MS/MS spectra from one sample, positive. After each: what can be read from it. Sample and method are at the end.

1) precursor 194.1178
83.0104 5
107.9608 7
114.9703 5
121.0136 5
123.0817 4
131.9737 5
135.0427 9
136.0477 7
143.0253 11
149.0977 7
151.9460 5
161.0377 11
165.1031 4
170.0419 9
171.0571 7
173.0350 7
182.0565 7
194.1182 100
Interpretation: Best ion formula, uncertain: C11H16NO2+. A better scan would help confirm this. Eluted at 49 s.

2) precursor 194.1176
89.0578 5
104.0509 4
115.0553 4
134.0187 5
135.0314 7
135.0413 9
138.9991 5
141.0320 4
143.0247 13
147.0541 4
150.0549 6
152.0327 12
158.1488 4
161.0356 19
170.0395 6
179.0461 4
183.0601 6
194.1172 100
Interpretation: Likely formula C11H15NO2 ([M+H]+, ion C11H16NO2+). Eluted at 50 s.

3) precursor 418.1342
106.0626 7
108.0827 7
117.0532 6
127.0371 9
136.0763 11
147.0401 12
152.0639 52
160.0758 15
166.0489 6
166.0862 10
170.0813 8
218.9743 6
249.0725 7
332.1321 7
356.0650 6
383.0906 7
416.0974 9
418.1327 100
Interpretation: Best ion formula, uncertain: C17H24NO11+. A better scan would help confirm this. Eluted at 51 s.

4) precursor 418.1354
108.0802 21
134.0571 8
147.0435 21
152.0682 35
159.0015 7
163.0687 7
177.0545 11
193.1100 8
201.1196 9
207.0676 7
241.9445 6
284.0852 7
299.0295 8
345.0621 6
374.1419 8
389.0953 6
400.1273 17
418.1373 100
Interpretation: Fragments with one fitting formula: 108.0802 C7H10N+. Eluted at 53 s.

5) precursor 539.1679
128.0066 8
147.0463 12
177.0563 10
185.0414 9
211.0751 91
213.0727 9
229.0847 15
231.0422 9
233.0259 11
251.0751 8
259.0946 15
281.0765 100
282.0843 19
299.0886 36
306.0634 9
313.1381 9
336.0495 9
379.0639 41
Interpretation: Best ion formula, uncertain: C30H28NaO8+. Eluted at 53 s.

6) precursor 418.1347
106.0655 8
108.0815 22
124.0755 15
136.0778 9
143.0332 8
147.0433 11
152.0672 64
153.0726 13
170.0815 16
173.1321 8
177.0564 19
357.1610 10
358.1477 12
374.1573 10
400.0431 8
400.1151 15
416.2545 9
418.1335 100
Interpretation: [M+H]+ of C17H23NO11; a weak lead is Cc1ncc(COC2OC(COC(=O)CC(=O)O)C(O)C(O)C2O)c(CO)c1O or something close to it. Likely class: Pyridines and derivatives. Eluted at 54 s.
Assigned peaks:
- 106.0655 = C7H8N+
- 108.0815 = C7H10N+
- 124.0755 = C7H10NO+
- 143.0332 = C6H7O4+
- 147.0433 = C9H7O2+
- 170.0815 = C8H12NO3+
- 173.1321 = C13H17+
- 177.0564 = C13H7N+•
- 418.1335 = C17H24NO11+ (precursor)
Chance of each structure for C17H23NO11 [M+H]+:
- Cc1ncc(COC2OC(COC(=O)CC(=O)O)C(O)C(O)C2O)c(CO)c1O 0.70
- not listed 0.30

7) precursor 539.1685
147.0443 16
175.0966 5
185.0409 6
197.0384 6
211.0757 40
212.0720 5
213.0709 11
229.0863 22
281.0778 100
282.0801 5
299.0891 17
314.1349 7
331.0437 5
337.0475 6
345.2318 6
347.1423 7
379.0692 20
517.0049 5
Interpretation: Best ion formula, uncertain: C30H28NaO8+. Eluted at 54 s.
Assigned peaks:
- 147.0443 = C9H7O2+
- 175.0966 = C8H15O4+
- 185.0409 = C6H10NaO5+
- 211.0757 = C14H11O2+
- 229.0863 = C14H13O3+
- 281.0778 = C15H14NaO4+
- 299.0891 = C15H16NaO5+
- 347.1423 = C26H19O+

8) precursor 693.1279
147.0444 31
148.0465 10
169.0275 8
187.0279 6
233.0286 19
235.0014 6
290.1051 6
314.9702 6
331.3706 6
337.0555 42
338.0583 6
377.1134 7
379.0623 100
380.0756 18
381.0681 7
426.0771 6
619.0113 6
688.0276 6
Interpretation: Best ion formula, uncertain: C28H30NaO19+. Eluted at 54 s.
Assigned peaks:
- 147.0444 = C9H7O2+
- 233.0286 = C8H9O8+
- 337.0555 = C15H13O9+
- 379.0623 = C15H16NaO10+

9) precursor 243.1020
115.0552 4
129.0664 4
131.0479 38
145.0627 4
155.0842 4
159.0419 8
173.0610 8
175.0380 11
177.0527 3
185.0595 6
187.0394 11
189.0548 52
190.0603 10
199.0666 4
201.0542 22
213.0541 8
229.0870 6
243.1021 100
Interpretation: Ion formula C15H15O3+; adduct and structure open. A better scan would help confirm this. Eluted at 55 s.
Assigned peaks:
- 175.0380 = C10H7O3+
- 185.0595 = C12H9O2+
- 187.0394 = C11H7O3+
- 189.0548 = C11H9O3+
- 201.0542 = C12H9O3+
- 213.0541 = C13H9O3+
- 243.1021 = C15H15O3+ (precursor)
Chance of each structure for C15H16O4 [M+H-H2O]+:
- Auraptenol, C=C(C)C(O)Cc1c(OC)ccc2ccc(=O)oc12 0.12
- not listed 0.88

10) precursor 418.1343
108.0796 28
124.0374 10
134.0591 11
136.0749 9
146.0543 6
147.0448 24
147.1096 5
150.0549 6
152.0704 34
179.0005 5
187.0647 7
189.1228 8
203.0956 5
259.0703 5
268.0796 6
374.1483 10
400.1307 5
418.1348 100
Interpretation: Best ion formula, uncertain: C17H24NO11+. A better scan would help confirm this. Eluted at 55 s.
Assigned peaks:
- 134.0591 = C8H8NO+
- 136.0749 = C8H10NO+
- 147.0448 = C9H7O2+
- 150.0549 = C8H8NO2+
- 152.0704 = C8H10NO2+
- 418.1348 = C17H24NO11+ (precursor)
Chance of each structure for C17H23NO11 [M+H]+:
- Cc1ncc(COC2OC(COC(=O)CC(=O)O)C(O)C(O)C2O)c(CO)c1O 0.27
- not listed 0.73

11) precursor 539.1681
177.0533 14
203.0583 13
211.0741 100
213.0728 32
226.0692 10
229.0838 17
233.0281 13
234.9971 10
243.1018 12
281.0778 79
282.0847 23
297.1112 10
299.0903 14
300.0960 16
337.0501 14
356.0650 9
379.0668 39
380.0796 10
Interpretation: Best ion formula, uncertain: C30H28NaO8+. A better scan would help confirm this. Eluted at 55 s.
Assigned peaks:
- 211.0741 = C14H11O2+
- 213.0728 = C8H14NaO5+
- 229.0838 = C12H14NaO3+
- 233.0281 = C8H9O8+
- 243.1018 = C15H15O3+
- 281.0778 = C15H14NaO4+
- 282.0847 = C15H15NaO4+•
- 297.1112 = C18H17O4+
- 299.0903 = C17H15O5+
- 300.0960 = C15H17NaO5+•

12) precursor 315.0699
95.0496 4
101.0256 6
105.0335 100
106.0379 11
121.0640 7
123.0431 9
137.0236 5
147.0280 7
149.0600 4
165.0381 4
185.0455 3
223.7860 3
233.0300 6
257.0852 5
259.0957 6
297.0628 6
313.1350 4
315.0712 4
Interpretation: Tentatively 2-benzoyloxy-3,4,5-trihydroxyhexanedioic acid, O=C(OC(C(=O)O)C(O)C(O)C(O)C(=O)O)c1ccccc1 (C13H14O9, [M+H]+). Eluted at 58 s.
Assigned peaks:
- 95.0496 = C6H7O+
- 105.0335 = C7H5O+
- 121.0640 = C8H9O+
- 123.0431 = C7H7O2+
- 137.0236 = C7H5O3+
- 147.0280 = C5H7O5+
- 149.0600 = C9H9O2+
- 233.0300 = C8H9O8+
- 315.0712 = C13H15O9+ (precursor)
Chance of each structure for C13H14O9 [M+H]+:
- 2-benzoyloxy-3,4,5-trihydroxyhexanedioic acid, O=C(OC(C(=O)O)C(O)C(O)C(O)C(=O)O)c1ccccc1 0.60
- not listed 0.40

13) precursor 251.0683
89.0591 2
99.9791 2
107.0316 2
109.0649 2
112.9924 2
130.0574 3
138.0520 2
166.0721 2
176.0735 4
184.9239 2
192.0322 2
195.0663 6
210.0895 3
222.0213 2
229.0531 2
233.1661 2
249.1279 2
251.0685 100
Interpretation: Best ion formula, uncertain: C14H12NaO3+. May be an in-source fragment. Eluted at 58 s.

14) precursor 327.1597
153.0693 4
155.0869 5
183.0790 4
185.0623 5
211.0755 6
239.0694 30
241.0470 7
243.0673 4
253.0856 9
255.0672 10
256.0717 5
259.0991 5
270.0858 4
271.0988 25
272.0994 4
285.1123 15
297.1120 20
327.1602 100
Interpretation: Likely formula C20H22O4 ([M+H]+, ion C20H23O4+). A better scan would help confirm this. Eluted at 58 s.
Assigned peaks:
- 153.0693 = C12H9+
- 211.0755 = C14H11O2+
- 239.0694 = C15H11O3+
- 253.0856 = C16H13O3+
- 256.0717 = C15H12O4+•
- 285.1123 = C17H17O4+
- 297.1120 = C18H17O4+
- 327.1602 = C20H23O4+ (precursor)
Chance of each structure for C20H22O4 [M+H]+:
- C=CC(C)(C)c1c(OC)c2c(c3ccc(=O)oc13)OC(C)(C)C=C2 0.10
- Dentatin, C=CC(C)(C)c1c2c(c(OC)c3ccc(=O)oc13)C=CC(C)(C)O2 0.06
- not listed 0.84

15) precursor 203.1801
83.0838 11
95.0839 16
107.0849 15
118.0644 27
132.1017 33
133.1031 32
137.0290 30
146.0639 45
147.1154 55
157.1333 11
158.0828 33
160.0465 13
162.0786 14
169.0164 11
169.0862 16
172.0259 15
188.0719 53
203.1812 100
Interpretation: Fragments with one fitting formula: 107.0849 C8H11+. Eluted at 59 s.

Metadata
Organism: Citrus sinensis
Mass spectrometer: maXis 4G
Preparation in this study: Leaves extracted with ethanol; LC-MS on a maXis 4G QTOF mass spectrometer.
Extract: ethanol
Method: maXis 4G LC-MS
Material: leaf
Title: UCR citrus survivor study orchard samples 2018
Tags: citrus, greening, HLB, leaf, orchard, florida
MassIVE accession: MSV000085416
